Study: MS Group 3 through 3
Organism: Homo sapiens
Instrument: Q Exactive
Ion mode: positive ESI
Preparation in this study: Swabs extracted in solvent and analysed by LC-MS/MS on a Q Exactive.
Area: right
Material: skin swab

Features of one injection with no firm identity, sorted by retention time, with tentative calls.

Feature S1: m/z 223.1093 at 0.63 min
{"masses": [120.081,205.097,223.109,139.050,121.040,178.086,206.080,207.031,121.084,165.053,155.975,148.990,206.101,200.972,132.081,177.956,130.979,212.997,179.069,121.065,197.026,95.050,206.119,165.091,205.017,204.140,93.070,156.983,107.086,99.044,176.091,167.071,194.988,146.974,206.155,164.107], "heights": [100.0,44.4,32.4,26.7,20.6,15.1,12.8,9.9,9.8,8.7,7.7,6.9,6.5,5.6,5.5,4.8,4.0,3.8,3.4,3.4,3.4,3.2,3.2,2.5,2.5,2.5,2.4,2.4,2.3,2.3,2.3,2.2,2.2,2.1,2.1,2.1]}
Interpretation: Small ions: 139.050 C6H7N2O2+, 132.081 C9H10N+, 120.081 C8H10N+. Possible markers: 120.081 (phenylalanine immonium).

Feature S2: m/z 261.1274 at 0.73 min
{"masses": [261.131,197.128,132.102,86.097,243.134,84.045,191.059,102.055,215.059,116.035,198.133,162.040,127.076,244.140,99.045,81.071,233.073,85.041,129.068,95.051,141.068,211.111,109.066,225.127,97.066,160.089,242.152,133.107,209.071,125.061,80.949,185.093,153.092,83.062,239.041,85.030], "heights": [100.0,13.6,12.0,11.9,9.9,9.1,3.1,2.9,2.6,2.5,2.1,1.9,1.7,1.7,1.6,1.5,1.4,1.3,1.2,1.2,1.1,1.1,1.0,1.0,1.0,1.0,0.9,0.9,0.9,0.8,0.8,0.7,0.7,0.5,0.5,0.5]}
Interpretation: Ranked ion formulas (unconfirmed): C11H21N2O3S+ (53% of fragment height). Small ions: 132.102 C6H14NO2+, 127.076 C7H11O2+, 116.035 C4H6NO3+, 102.055 C4H8NO2+, 99.045 C5H7O2+, 86.097 C5H12N+, 84.045 C4H6NO+. Possible markers: 86.097 (leucine or isoleucine immonium), 84.045 (glutamate or glutamine fragment).

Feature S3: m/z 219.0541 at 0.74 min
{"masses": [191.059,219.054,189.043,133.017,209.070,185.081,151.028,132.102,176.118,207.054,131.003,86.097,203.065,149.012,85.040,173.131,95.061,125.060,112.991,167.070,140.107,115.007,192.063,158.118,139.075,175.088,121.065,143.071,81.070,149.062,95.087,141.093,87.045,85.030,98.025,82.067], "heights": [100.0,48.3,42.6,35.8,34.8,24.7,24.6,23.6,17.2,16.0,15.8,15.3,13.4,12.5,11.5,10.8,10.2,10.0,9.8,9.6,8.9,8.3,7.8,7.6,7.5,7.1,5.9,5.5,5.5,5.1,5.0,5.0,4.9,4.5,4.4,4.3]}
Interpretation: Ranked ion formulas (unconfirmed): C6H11N4O3S+ (45% of fragment height). Mass differences fit CO to 191.059, CH2O to 189.043. Small ions: 143.071 C7H11O3+, 125.060 C7H9O2+, 95.061 C5H7N2+, 86.097 C5H12N+, 85.040 C3H5N2O+, 81.070 C6H9+. Possible markers: 86.097 (leucine or isoleucine immonium).

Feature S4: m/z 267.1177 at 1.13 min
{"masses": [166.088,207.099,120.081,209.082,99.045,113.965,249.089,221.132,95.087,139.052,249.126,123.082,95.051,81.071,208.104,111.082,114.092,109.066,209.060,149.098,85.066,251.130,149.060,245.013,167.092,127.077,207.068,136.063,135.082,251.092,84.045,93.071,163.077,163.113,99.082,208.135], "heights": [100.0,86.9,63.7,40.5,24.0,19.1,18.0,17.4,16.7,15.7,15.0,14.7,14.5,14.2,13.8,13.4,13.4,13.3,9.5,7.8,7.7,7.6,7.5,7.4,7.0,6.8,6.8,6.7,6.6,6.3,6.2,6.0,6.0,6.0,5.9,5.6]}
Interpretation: Small ions: 120.081 C8H10N+, 99.045 C5H7O2+. Possible markers: 120.081 (phenylalanine immonium).

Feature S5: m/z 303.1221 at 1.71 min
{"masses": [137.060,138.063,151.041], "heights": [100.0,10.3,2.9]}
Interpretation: Likely formula C17H18O5 ([M+H]+, ion C17H19O5+). A better scan would help confirm this.
Peaks: 137.060: C8H9O2+

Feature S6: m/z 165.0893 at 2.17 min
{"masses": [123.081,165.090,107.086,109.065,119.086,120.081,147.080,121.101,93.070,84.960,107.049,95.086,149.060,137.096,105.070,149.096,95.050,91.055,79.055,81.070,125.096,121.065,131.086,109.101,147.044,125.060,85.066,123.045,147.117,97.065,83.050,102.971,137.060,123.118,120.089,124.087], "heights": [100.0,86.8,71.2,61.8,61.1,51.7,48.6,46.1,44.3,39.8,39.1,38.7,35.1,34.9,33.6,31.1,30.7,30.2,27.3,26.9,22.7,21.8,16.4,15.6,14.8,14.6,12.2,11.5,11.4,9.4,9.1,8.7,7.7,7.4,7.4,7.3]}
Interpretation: Small ions: 149.096 C10H13O+, 137.096 C9H13O+, 131.086 C10H11+, 125.060 C7H9O2+, 121.065 C8H9O+, 120.081 C8H10N+, 119.086 C9H11+, 109.101 C8H13+, 109.065 C7H9O+, 107.049 C7H7O+, 97.065 C6H9O+, 95.086 C7H11+, 95.050 C6H7O+, 93.070 C7H9+, 91.055 C7H7+, 83.050 C5H7O+, 81.070 C6H9+. Possible markers: 120.081 (phenylalanine immonium), 91.055 (benzyl or tropylium).

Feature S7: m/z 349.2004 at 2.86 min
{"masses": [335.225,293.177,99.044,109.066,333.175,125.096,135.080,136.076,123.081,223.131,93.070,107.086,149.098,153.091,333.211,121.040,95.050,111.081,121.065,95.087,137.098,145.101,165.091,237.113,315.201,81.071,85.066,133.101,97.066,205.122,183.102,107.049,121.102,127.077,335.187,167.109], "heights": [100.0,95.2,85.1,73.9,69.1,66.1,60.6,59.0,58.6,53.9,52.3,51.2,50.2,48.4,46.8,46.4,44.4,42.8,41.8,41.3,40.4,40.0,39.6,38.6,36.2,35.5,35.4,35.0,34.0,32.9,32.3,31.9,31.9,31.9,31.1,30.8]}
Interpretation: Small ions: 145.101 C11H13+, 136.076 C8H10NO+, 133.101 C10H13+, 121.065 C8H9O+, 111.081 C7H11O+, 107.086 C8H11+, 107.049 C7H7O+, 99.044 C5H7O2+, 95.050 C6H7O+, 93.070 C7H9+. Possible markers: 136.076 (tyrosine immonium).

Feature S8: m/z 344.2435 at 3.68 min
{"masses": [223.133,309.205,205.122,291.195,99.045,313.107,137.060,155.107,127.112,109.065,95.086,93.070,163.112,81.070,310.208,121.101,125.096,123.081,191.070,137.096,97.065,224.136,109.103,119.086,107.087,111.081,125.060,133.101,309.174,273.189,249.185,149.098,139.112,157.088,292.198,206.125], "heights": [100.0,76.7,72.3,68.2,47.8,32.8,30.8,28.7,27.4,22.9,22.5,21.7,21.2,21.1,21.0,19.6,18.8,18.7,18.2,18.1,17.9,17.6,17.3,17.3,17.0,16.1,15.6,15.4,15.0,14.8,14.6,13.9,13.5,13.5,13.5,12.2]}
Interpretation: Likely formula C18H30O5 ([M+NH4]+, ion C18H34NO5+).
Peaks: 309.205: C18H29O4+ (loss of H2O + NH3) | 291.195: C18H27O3+ (loss of 2 H2O + NH3) | 249.185: C16H25O2+ (loss of C2H9NO3) | 163.112: C11H15O+ | 157.088: C11H11N+• | 155.107: C9H15O2+ | 139.112: C9H15O+ | 137.096: C9H13O+ | 137.060: C8H9O2+ | 133.101: C10H13+ | 127.112: C8H15O+ | 125.060: C7H9O2+ | 119.086: C9H11+ | 111.081: C7H11O+ | 109.065: C7H9O+ | 99.045: C5H7O2+ | 97.065: C6H9O+ | 95.086: C7H11+ | 93.070: C7H9+ | 81.070: C6H9+

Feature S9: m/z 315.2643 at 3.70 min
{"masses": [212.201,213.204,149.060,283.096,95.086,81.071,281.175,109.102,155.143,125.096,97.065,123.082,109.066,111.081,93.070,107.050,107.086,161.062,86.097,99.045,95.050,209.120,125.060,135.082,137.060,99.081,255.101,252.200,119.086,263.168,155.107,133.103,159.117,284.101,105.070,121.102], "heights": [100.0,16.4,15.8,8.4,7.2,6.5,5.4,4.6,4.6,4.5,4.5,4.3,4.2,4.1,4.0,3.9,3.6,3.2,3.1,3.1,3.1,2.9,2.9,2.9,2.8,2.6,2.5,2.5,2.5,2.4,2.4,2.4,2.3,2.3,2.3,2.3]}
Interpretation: [M+H]+ of C17H34N2O3; best candidate, uncertain: 2-[3-(decanoylamino)propyl-dimethylazaniumyl]acetate, CCCCCCCCCC(=O)NCCC[N+](C)(C)CC(=O)[O-].
Peaks: 212.201: C13H26NO+ | 155.143: C10H19O+ | 149.060: C9H9O2+ | 111.081: C7H11O+ | 109.102: C8H13+ | 97.065: C6H9O+ | 95.086: C7H11+ | 81.071: C6H9+
Possible structures for C17H34N2O3 [M+H]+ (probability): 2-[3-(decanoylamino)propyl-dimethylazaniumyl]acetate, CCCCCCCCCC(=O)NCCC[N+](C)(C)CC(=O)[O-] 0.65 | other 0.35

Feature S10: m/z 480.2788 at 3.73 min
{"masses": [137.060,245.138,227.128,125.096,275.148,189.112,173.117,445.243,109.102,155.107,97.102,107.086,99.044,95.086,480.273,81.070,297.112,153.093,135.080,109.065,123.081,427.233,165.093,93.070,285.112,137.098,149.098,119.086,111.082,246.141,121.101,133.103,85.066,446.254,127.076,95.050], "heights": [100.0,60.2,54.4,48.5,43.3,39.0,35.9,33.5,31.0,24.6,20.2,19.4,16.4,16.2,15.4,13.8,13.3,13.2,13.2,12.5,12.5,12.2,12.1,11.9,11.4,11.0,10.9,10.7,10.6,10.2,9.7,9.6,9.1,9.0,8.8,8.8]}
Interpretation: Ion formula probably C22H42NO10+.
Peaks: 445.243: C22H37O9+ (loss of H2O + NH3) | 427.233: C22H35O8+ (loss of 2 H2O + NH3) | 275.148: C13H23O6+ | 245.138: C12H21O5+ | 227.128: C12H19O4+ | 189.112: C9H17O4+ | 173.117: C9H17O3+ | 155.107: C9H15O2+ | 137.060: C8H9O2+ | 127.076: C7H11O2+ | 119.086: C9H11+ | 109.102: C8H13+ | 109.065: C7H9O+ | 107.086: C8H11+ | 99.044: C5H7O2+ | 97.102: C7H13+ | 95.086: C7H11+ | 95.050: C6H7O+ | 93.070: C7H9+ | 81.070: C6H9+

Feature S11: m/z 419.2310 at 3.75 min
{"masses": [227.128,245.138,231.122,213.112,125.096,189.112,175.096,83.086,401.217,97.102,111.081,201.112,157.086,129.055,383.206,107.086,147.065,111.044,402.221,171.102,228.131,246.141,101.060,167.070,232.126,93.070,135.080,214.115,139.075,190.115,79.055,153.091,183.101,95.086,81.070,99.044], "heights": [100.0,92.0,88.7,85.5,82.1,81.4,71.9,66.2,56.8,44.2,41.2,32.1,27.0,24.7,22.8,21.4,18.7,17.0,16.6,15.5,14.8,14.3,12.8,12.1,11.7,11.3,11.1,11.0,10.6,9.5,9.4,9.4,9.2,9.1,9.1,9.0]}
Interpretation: Likely magnesium adduct ion: MgC17H36N4O4Cl+.

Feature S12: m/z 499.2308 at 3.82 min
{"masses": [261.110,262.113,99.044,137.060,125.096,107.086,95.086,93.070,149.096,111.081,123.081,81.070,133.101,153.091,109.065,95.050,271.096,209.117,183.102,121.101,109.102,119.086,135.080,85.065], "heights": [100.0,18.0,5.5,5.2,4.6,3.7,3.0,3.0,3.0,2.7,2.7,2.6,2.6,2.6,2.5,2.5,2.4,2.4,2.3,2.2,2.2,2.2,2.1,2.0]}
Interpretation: Ranked ion formulas (unconfirmed): C21H40O11P+ (100% of fragment height). Small ions: 99.044 C5H7O2+.

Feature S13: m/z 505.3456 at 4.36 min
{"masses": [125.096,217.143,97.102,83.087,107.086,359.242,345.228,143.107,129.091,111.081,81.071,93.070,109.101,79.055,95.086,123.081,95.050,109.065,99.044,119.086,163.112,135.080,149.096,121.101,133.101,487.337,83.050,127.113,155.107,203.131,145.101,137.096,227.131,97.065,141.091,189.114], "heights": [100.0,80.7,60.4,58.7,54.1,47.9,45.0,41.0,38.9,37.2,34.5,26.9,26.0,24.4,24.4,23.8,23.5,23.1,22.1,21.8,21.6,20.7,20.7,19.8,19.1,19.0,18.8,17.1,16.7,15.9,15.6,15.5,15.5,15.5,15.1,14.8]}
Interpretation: Small ions: 163.112 C11H15O+, 155.107 C9H15O2+, 149.096 C10H13O+, 145.101 C11H13+, 143.107 C8H15O2+, 141.091 C8H13O2+, 137.096 C9H13O+, 133.101 C10H13+, 129.091 C7H13O2+, 119.086 C9H11+, 111.081 C7H11O+, 109.101 C8H13+, 109.065 C7H9O+, 107.086 C8H11+, 99.044 C5H7O2+, 97.102 C7H13+, 97.065 C6H9O+, 95.086 C7H11+, 95.050 C6H7O+, 93.070 C7H9+, 83.050 C5H7O+, 81.071 C6H9+, 79.055 C6H7+.

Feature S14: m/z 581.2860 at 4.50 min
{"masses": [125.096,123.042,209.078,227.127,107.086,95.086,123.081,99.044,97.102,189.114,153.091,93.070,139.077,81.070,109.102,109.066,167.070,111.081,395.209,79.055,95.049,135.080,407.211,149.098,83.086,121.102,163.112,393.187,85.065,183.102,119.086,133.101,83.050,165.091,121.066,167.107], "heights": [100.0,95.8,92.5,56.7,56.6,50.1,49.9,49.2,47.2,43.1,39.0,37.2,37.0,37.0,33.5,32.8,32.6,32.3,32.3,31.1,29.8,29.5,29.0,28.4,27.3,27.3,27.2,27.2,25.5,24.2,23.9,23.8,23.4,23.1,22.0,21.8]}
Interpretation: Small ions: 163.112 C11H15O+, 133.101 C10H13+, 119.086 C9H11+, 111.081 C7H11O+, 109.102 C8H13+, 107.086 C8H11+, 99.044 C5H7O2+, 97.102 C7H13+, 95.086 C7H11+, 95.049 C6H7O+, 93.070 C7H9+, 85.065 C5H9O+, 83.086 C6H11+, 83.050 C5H7O+, 81.070 C6H9+, 79.055 C6H7+.

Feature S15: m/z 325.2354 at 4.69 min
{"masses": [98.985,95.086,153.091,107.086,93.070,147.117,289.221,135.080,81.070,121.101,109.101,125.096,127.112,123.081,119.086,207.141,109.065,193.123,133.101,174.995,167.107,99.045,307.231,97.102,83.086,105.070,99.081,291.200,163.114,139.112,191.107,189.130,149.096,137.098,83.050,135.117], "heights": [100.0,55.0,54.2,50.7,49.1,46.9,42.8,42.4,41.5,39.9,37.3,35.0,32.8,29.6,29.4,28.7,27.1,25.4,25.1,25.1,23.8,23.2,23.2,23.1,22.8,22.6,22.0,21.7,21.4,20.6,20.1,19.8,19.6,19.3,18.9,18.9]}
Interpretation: Ion formula probably C19H33O4+. Another ion of the same compound would help confirm this.
Peaks: 193.123: C12H17O2+ | 167.107: C10H15O2+ | 153.091: C9H13O2+ | 149.096: C10H13O+ | 147.117: C11H15+ | 139.112: C9H15O+ | 135.117: C10H15+ | 133.101: C10H13+ | 127.112: C8H15O+ | 119.086: C9H11+ | 109.101: C8H13+ | 109.065: C7H9O+ | 107.086: C8H11+ | 105.070: C8H9+ | 99.081: C6H11O+ | 97.102: C7H13+ | 95.086: C7H11+ | 93.070: C7H9+ | 83.086: C6H11+ | 83.050: C5H7O+ | 81.070: C6H9+
